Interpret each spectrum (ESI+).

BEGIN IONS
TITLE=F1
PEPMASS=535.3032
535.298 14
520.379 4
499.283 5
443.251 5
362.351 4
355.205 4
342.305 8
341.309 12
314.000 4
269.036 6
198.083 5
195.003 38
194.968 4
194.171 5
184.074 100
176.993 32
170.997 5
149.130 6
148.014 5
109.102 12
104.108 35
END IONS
Low-mass fragments fit 109.102 C8H13+, 104.108 C5H14NO+. Commonly read as 104.108 (choline), though other structures fit. Formula: undetermined. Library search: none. It comes off at 7.6 min.

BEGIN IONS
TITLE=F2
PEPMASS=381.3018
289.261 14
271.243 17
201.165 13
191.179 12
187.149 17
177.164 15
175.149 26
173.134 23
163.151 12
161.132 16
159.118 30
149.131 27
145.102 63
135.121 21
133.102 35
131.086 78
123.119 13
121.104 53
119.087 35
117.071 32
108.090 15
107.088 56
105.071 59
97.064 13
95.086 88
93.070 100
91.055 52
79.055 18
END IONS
A weak lead: MG 20:3, C23H40O4, [M+H]+. Estimated probability 0.55. It comes off at 8.1 min.
Peak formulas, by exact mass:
  79.055 C6H7+
  91.055 C7H7+
  93.070 C7H9+
  95.086 C7H11+
  97.064 C6H9O+
  105.071 C8H9+
  117.071 C9H9+
  119.087 C9H11+
  131.086 C10H11+
  133.102 C10H13+
  145.102 C11H13+
  149.131 C11H17+
  159.118 C12H15+
  161.132 C12H17+
  173.134 C13H17+
  175.149 C13H19+
  177.164 C13H21+
  187.149 C14H19+
  191.179 C14H23+
  201.165 C15H21+
  271.243 C20H31+

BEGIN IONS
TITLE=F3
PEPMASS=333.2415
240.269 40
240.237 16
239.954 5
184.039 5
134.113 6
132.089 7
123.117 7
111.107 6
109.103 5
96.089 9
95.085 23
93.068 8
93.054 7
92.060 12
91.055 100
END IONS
Low-mass fragments fit 123.117 C9H15+, 93.054 C3H9O3+. Formula: undetermined. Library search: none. It comes off at 8.2 min.

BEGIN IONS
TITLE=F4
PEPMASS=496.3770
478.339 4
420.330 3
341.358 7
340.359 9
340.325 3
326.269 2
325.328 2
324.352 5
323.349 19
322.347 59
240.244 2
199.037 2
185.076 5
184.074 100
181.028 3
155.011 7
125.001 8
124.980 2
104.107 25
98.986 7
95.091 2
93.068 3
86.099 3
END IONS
C25H55NO6P+; most likely C25H54NO6P as [M+H]+. No structure assigned. Estimated probability 0.76. It comes off at 8.2 min.
Peak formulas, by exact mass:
  98.986 H4O4P+
  104.107 C5H14NO+
  125.001 C2H6O4P+
  322.347 C22H44N+
  340.359 C22H46NO+

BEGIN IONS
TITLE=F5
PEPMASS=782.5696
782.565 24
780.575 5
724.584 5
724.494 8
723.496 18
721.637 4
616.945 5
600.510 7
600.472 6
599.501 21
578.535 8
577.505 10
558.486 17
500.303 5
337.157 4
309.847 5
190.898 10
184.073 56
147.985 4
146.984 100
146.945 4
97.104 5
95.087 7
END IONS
C42H82NNaO8P+; most likely C42H82NO8P as [M+Na]+. No structure assigned. Estimated probability 0.87. It comes off at 11.0 min.
Peak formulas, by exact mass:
  95.087 C7H11+
  146.945 CHNaO5P+
  723.496 C39H73NaO8P+ (C3H9N lost)
  724.494 C38H72NNaO8P+ (C4H10 lost)
  782.565 C42H82NNaO8P+ precursor

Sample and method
Species: Mus musculus
MS platform: maXis
Preparation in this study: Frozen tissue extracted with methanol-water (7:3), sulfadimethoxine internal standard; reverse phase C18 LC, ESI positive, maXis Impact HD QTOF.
This injection: method: C18 reverse phase, ESI positive, maXis Impact HD; background: antibiotic treated (ampicillin, vancomycin, neomycin, metronidazole); health: healthy; material: duodenum; extract: methanol-water (7:3); treatment: gavage of Glycocholic acid
Project: Antibiotic Mice All Tissue
Keywords: Antibiotics, Bile Acids, Mice tissue
Repository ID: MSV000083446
